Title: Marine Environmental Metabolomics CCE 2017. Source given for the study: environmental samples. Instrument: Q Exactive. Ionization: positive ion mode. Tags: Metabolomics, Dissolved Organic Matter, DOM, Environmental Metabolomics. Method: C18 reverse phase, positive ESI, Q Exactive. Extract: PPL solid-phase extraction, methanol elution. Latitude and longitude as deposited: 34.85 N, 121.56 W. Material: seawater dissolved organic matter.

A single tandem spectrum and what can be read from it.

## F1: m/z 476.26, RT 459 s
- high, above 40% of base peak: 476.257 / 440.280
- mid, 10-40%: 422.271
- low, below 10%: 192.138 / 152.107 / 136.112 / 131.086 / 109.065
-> Small ions: 152.107 C9H14NO+, 136.112 C9H14N+, 131.086 C10H11+, 109.065 C7H9O+.
